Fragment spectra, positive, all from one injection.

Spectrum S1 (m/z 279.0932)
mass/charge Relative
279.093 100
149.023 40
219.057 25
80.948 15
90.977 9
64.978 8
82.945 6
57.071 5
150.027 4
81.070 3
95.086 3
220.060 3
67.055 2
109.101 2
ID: The ion is C18H16OP+. Retention 5.8 min.

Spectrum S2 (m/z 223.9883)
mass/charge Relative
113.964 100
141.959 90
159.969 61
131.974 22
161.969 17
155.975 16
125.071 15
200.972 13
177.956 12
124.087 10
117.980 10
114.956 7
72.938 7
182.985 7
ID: Likely inorganic or metal-containing ion. Retention 5.8 min.

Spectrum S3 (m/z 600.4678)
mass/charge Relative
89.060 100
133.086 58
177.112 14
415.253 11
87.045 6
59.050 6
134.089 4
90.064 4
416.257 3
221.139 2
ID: Peaks explained: 415.253 C18H39O10+, 177.112 C8H17O4+, 133.086 C6H13O3+, 89.060 C4H9O2+. Likely Polidocanol, CCCCCCCCCCCCOCCOCCOCCOCCOCCOCCOCCOCCOCCO or a close isomer (C30H62O10, [M+NH4]+). Retention 5.8 min.
Candidates for C30H62O10 [M+NH4]+, with the chance of each: 0.83 Polidocanol, CCCCCCCCCCCCOCCOCCOCCOCCOCCOCCOCCOCCOCCO; 0.17 something else

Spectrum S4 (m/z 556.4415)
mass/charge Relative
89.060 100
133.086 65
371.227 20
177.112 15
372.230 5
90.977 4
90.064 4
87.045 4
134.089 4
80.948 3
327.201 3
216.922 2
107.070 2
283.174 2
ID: Fragments: 371.227 C16H35O9+, 177.112 C8H17O4+, 133.086 C6H13O3+, 89.060 C4H9O2+. Likely Octaethylene glycol monododecyl ether, CCCCCCCCCCCCOCCOCCOCCOCCOCCOCCOCCOCCO or a close isomer (C28H58O9, [M+NH4]+). Retention 5.8 min.
Candidates for C28H58O9 [M+NH4]+, with the chance of each: 0.73 Octaethylene glycol monododecyl ether, CCCCCCCCCCCCOCCOCCOCCOCCOCCOCCOCCOCCO; 0.27 something else

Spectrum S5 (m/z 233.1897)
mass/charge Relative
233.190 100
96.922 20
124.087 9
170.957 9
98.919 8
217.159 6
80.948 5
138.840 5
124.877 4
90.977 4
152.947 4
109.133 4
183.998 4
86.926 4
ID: Best ion formula, uncertain: C16H25O+. This ion alone may not settle the call. Retention 5.8 min.

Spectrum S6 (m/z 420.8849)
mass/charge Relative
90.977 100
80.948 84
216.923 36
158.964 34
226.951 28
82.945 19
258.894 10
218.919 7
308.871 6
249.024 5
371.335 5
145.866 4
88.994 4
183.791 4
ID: Likely inorganic or metal-containing ion. Retention 5.9 min.

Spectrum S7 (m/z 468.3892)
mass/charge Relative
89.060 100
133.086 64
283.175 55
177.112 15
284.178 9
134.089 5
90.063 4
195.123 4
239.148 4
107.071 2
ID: Likely formula C24H50O7 ([M+NH4]+, ion C24H54NO7+). Retention 5.9 min.
Candidates for C24H50O7 [M+NH4]+, with the chance of each: 0.38 Hexaethylene glycol monododecyl ether, CCCCCCCCCCCCOCCOCCOCCOCCOCCOCCO; 0.05 CCCCCCCCCCC(C)OCCOCCOCCOCCOCCOCCO (in silico); 0.57 something else

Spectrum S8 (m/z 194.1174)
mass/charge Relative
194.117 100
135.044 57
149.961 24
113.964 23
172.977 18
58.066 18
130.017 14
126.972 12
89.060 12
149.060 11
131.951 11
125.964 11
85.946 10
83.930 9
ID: Neutral losses: C2H7N to 149.060, C3H9N to 135.044. The ion is C11H16NO2+. A better scan would help confirm this. Retention 5.9 min.

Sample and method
Sample origin: Homo sapiens
Acquired on: Q Exactive
Sample: material: blood plasma
Project: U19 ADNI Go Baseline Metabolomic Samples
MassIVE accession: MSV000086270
